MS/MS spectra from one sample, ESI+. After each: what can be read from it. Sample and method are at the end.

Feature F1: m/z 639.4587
- 81.031(12) C3H6NaO+
- 111.041(9) C4H8NaO2+
- 163.146(2)
- 169.080(5)
- 203.180(4)
- 238.119(2)
- 243.170(33) C15H24NaO+
- 256.130(3)
- 331.225(100)
- 332.226(19)
- 372.245(5)
- 380.185(14)
- 639.451(3) precursor
Interpretation: Ion formula probably C38H64NaO6+. Confidence 0.51. Observed at 7.5 min.

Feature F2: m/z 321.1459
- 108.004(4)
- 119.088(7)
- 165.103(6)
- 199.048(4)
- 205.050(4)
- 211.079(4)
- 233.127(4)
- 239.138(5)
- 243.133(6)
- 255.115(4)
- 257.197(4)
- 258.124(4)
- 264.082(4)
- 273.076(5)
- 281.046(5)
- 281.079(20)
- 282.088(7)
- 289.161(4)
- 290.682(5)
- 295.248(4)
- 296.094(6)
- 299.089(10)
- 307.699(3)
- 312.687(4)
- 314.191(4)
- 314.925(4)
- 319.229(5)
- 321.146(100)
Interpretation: The ion is C19H22NaO3+. This ion alone may not settle the call. Observed at 7.3 min.

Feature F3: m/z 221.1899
- 79.054(10) C6H7+
- 81.068(11)
- 93.067(10)
- 95.001(7)
- 105.068(11) C8H9+
- 107.084(8) C8H11+
- 109.101(17) C8H13+
- 119.083(12)
- 121.104(10)
- 123.115(31)
- 133.100(11) C10H13+ (C5H12O lost)
- 135.085(6)
- 135.117(14) C10H15+ (C5H10O lost)
- 136.118(7)
- 147.117(24) C11H15+ (C4H10O lost)
- 149.131(7) C11H17+ (C4H8O lost)
- 151.105(11)
- 161.132(7) C12H17+ (C3H8O lost)
- 163.151(6)
- 165.126(10) C11H17O+ (C4H8 lost)
- 173.136(6)
- 187.045(6)
- 203.142(7)
- 203.180(63) C15H23+ (H2O lost)
- 204.183(9)
- 205.195(6)
- 209.092(7)
- 221.189(100) precursor
Interpretation: Ion C15H25O+, likely [M+H]+ of C15H24O; structure open. Confidence 0.84. Observed at 7.4 min.
Chance of each structure for C15H24O [M+H]+: b-Caryophyllene oxide, C=C1CCC2OC2(C)CCC2C1CC2(C)C 0.16; C=C1CCC2C(CC2(C)C)C(C)=CCC1O 0.03; none of these 0.81

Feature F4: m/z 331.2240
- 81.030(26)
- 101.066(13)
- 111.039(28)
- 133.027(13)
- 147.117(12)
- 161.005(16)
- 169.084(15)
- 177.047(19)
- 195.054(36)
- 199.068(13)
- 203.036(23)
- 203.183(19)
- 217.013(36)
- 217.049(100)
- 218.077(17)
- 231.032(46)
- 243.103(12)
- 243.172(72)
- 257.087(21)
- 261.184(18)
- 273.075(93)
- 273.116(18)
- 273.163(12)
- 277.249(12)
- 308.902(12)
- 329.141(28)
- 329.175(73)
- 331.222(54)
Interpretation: Ion formula probably C19H32NaO3+. A better scan would help confirm this. Much of the strong signal is not assigned to this ion. Observed at 7.5 min.

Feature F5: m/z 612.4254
- 116.070(3) C5H10NO2+
- 119.086(3) C9H11+
- 121.099(3)
- 135.117(6) C10H15+
- 147.116(7) C11H15+
- 159.118(4)
- 161.133(4) C12H17+
- 173.133(3) C13H17+
- 175.144(4)
- 185.131(3) C14H17+
- 187.039(9) C11H7O3+
- 187.150(4)
- 198.113(5) C10H16NO3+
- 211.145(3)
- 243.102(4) C15H15O3+
- 285.255(3) C21H33+
- 295.243(5) C22H31+
- 299.163(16) C19H23O3+
- 313.253(3) C22H33O+
- 358.229(3)
- 401.130(4)
- 433.309(4) C30H41O2+
- 492.351(9)
- 493.357(3)
- 510.351(6)
- 594.417(4) C37H56NO5+ (H2O lost)
- 610.397(3)
- 612.425(100) precursor
Interpretation: Ion formula probably C37H58NO6+. Confidence 0.78. Observed at 7.2 min.

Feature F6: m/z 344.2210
- 95.086(15) C7H11+
- 98.965(8)
- 147.117(9) C11H15+
- 159.114(12)
- 163.075(11) C10H11O2+
- 173.011(6)
- 187.037(78) C11H7O3+
- 188.049(8)
- 195.059(8)
- 201.162(7) C15H21+
- 221.047(8)
- 243.104(22)
- 244.108(7)
- 245.049(7)
- 249.083(8)
- 272.159(10)
- 278.165(8)
- 282.189(8)
- 292.101(8)
- 299.161(100) C19H23O3+ (C2H7N lost)
- 300.168(16)
- 311.208(10)
- 313.052(7)
- 314.161(9)
- 315.087(7)
- 320.150(8)
- 323.194(10)
- 332.701(8)
Interpretation: Ion formula probably C21H30NO3+. A better scan would help confirm this. Confidence 0.69. Observed at 7.3 min.

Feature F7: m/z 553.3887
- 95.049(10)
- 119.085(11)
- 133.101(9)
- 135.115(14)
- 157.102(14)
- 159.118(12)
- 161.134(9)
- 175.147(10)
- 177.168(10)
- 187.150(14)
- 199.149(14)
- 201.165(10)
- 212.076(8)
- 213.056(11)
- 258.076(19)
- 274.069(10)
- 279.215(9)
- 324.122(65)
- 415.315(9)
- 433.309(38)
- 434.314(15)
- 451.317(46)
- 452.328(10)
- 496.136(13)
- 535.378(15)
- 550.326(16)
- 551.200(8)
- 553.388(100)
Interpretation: Ion formula probably C35H53O5+. Observed at 7.3 min.

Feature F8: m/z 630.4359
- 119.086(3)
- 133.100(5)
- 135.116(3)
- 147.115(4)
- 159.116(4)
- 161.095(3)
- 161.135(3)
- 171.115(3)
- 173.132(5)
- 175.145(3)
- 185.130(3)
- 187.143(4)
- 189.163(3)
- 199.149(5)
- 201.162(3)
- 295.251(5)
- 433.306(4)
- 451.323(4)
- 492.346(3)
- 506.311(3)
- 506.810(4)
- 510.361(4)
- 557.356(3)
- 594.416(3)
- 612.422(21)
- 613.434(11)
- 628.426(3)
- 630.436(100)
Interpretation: Precursor loses H2O to 612.422, 2 H2O to 594.416. Formula candidates: C37H60NO7+ 0.85. If C37H60NO7+: fragment formulas: 612.422 C37H58NO6+, 594.416 C37H56NO5+, 510.361 C32H48NO4+, 506.311 C28H44NO7+, 451.323 C30H43O3+, 201.162 C15H21+, 199.149 C15H19+, 189.163 C14H21+, 173.132 C13H17+, 171.115 C13H15+, 161.095 C11H13O+, 159.116 C12H15+, 147.115 C11H15+, 135.116 C10H15+, 133.100 C10H13+, 119.086 C9H11+. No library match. Observed at 7.3 min.

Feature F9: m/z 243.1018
- 131.033(8)
- 131.049(35) C9H7O+
- 143.054(4)
- 165.073(4)
- 167.071(4) C9H11O3+ (C6H4 lost)
- 173.060(14) C11H9O2+ (C4H6O lost)
- 175.039(10) C10H7O3+ (C5H8 lost)
- 175.075(4) C11H11O2+ (C4H4O lost)
- 177.053(4)
- 177.084(4)
- 182.075(5)
- 187.036(9)
- 188.073(4)
- 189.055(90) C11H9O3+ (C4H6 lost)
- 190.056(19)
- 201.053(9) C12H9O3+ (C3H6 lost)
- 203.067(11)
- 211.072(8)
- 211.095(6)
- 212.083(4)
- 212.915(5)
- 213.059(6)
- 214.067(5)
- 215.072(8)
- 218.065(5)
- 227.068(8) C14H11O3+ (CH4 lost)
- 228.078(5)
- 243.103(100) precursor
Interpretation: The ion is C15H15O3+. A better scan would help confirm this. Confidence 0.96. Observed at 7.2 min.
Chance of each structure: Auraptenol, C=C(C)C(O)Cc1c(OC)ccc2ccc(=O)oc12 as [M+H-H2O]+ 0.16; Meranzin, COc1ccc2ccc(=O)oc2c1CC(O)C(C)(C)O as [M+H-2H2O]+ 0.05; none of these 0.79

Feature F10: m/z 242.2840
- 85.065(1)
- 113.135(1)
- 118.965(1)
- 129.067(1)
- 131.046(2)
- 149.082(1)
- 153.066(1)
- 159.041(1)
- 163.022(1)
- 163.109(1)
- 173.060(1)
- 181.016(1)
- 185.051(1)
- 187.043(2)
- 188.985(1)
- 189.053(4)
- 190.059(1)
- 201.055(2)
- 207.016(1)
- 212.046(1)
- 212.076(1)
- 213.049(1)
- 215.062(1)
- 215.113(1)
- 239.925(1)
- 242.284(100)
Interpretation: Ion formula probably C16H36N+. Observed at 7.3 min.

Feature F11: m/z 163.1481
- 79.055(6) C6H7+ (C6H12 lost)
- 81.070(32) C6H9+ (C6H10 lost)
- 82.073(2)
- 84.957(3)
- 93.067(7)
- 97.102(2) C7H13+ (C5H6 lost)
- 99.959(3)
- 103.053(2)
- 107.085(30) C8H11+ (C4H8 lost)
- 108.091(8)
- 109.090(2)
- 115.122(3)
- 117.056(2)
- 121.110(3)
- 122.105(4)
- 127.003(2)
- 138.061(4)
- 144.987(2)
- 161.030(4)
- 163.149(100) precursor
Interpretation: The ion is C12H19+. A better scan would help confirm this. Confidence 0.96. Observed at 7.4 min.
Chance of each structure for C12H20O [M+H-H2O]+: 2-ethenyl-1,3,3-trimethylbicyclo[2.2.1]heptan-2-ol, C=CC1(O)C2(C)CCC(C2)C1(C)C 0.08; 3,5-dimethyladamantan-1-ol, CC12CC3CC(C)(C1)CC(O)(C3)C2 0.04; 1-cyclohex-2-en-1-ylcyclohexan-1-ol, OC1(C2C=CCCC2)CCCCC1 0.03; none of these 0.85

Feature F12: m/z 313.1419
- 131.047(7)
- 146.975(7)
- 149.058(18) C9H9O2+
- 154.024(5)
- 159.045(6) C10H7O2+
- 159.119(6)
- 177.016(13)
- 177.043(5)
- 186.069(6)
- 187.086(6)
- 192.099(6)
- 195.053(7)
- 197.051(5)
- 215.036(35)
- 215.070(9) C13H11O3+ (C6H10O lost)
- 229.085(10) C14H13O3+ (C5H8O lost)
- 234.127(8)
- 239.181(8)
- 248.160(8)
- 253.106(6)
- 257.081(100) C15H13O4+ (C4H8 lost)
- 258.086(28)
- 258.117(5)
- 271.025(5)
- 288.144(5)
- 290.115(9)
- 303.124(6)
- 313.144(75) precursor
Interpretation: Ion C19H21O4+, likely [M+H]+ of C19H20O4; structure open. A better scan would help confirm this. Confidence 0.76. Observed at 7.3 min.

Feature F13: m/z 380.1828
- 85.029(6) C4H5O2+
- 154.072(4)
- 176.072(7)
- 193.067(5)
- 209.120(5)
- 211.061(4)
- 224.104(26) C13H15NNaO+
- 226.087(34) C14H12NO2+
- 226.135(6)
- 241.101(6) C19H13+
- 251.715(5)
- 256.132(78)
- 257.063(7)
- 257.137(22)
- 259.099(5)
- 274.187(6)
- 274.203(6)
- 276.081(5)
- 278.076(6) C15H13NNaO3+
- 278.112(6) C16H17NNaO2+
- 279.044(5)
- 305.178(5)
- 308.920(6)
- 313.159(5)
- 322.140(9) C18H21NNaO3+ (C3H6O lost)
- 337.090(6)
- 339.078(5)
- 380.186(100) precursor
Interpretation: Ion formula probably C21H27NNaO4+. Confidence 0.57. Observed at 7.5 min.

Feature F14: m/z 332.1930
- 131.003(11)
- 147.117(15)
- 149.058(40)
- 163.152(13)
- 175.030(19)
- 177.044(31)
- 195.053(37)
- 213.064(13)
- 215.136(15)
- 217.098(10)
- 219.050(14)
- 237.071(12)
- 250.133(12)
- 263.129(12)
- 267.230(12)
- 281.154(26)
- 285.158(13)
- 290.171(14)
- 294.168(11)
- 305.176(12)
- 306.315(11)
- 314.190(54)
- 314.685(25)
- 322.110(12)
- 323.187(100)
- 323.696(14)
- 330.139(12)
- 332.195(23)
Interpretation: Fragments with one fitting formula: 147.117 C11H15+. Formula: undetermined. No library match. Observed at 7.4 min.

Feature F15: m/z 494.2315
- 175.037(5) C10H7O3+
- 184.072(5)
- 185.060(5) C12H9O2+
- 208.112(13) C15H14N+
- 209.115(7)
- 213.055(34) C13H9O3+
- 214.060(6)
- 223.134(4) C13H19O3+
- 224.144(13) C16H18N+
- 232.112(4) C17H14N+
- 236.144(7) C17H18N+
- 238.155(4)
- 245.122(5)
- 248.145(6)
- 260.144(9) C19H18N+
- 265.081(7)
- 266.151(22)
- 313.147(4)
- 354.112(6) C23H16NO3+
- 397.166(6)
- 420.154(4)
- 421.157(5)
- 422.177(17) C28H24NO3+ (C4H8O lost)
- 436.187(11) C29H26NO3+ (C3H6O lost)
- 460.188(11) C31H26NO3+ (CH6O lost)
- 476.223(35) C32H30NO3+ (H2O lost)
- 477.228(9)
- 494.233(100) precursor
Interpretation: Ion formula probably C32H32NO4+. Confidence 0.65. Observed at 7.3 min.

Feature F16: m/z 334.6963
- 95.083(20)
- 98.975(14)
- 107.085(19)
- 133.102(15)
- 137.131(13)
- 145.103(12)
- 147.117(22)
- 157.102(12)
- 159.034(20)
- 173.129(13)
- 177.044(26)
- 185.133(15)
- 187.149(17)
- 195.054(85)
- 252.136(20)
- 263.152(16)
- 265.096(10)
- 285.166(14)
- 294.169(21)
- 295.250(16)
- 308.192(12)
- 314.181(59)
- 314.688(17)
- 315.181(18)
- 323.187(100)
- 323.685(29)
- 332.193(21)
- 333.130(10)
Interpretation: Precursor loses HF to 314.688. Fragments with one fitting formula: 133.102 C10H13+. Formula: undetermined. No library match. Observed at 7.4 min.

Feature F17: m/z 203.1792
- 79.052(8)
- 81.068(6)
- 93.070(13) C7H9+
- 95.085(8) C7H11+
- 105.043(5)
- 105.067(6)
- 106.072(3)
- 107.084(5) C8H11+ (C7H12 lost)
- 109.101(13) C8H13+ (C7H10 lost)
- 119.051(3)
- 119.084(38) C9H11+ (C6H12 lost)
- 121.098(5)
- 122.104(3)
- 123.116(3) C9H15+ (C6H8 lost)
- 133.101(25) C10H13+ (C5H10 lost)
- 135.103(3)
- 145.102(5)
- 147.115(27)
- 149.129(7)
- 160.125(3)
- 161.058(3)
- 161.135(5)
- 175.103(3)
- 175.156(6)
- 177.057(4)
- 191.036(4)
- 191.921(4)
- 203.178(100) precursor
Interpretation: The ion is C15H23+. A better scan would help confirm this. Confidence 0.98. Observed at 7.4 min.

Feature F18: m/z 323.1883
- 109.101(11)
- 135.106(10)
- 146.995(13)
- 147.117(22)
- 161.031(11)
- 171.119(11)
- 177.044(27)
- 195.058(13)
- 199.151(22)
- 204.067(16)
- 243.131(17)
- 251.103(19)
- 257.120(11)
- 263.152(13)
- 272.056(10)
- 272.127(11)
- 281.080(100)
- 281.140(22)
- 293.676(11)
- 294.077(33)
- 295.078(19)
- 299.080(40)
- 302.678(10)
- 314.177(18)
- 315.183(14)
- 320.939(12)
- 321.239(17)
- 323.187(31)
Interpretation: Precursor loses C3H6 to 281.140. Fragments with one fitting formula: 147.117 C11H15+, 109.101 C8H13+. Formula: undetermined. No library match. Observed at 7.4 min.

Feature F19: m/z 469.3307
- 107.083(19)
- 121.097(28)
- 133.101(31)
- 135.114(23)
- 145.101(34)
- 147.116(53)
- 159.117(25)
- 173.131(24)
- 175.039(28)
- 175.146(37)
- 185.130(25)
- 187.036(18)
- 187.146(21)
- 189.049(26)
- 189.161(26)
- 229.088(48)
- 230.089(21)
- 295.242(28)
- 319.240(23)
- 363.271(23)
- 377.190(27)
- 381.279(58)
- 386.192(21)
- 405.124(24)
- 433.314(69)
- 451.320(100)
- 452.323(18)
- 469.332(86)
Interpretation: The ion is C30H45O4+. Observed at 7.3 min.

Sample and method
Species: Citrus sinensis
Acquired on: maXis 4G
Preparation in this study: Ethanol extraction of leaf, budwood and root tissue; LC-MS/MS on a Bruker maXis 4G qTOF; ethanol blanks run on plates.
Genotype: rootstock Swingle
Strain: Hamlin scion
Material: Roots
Setting: orchard grove
Disease rating: 5
Extract: ethanol
Health: Sick
Dataset: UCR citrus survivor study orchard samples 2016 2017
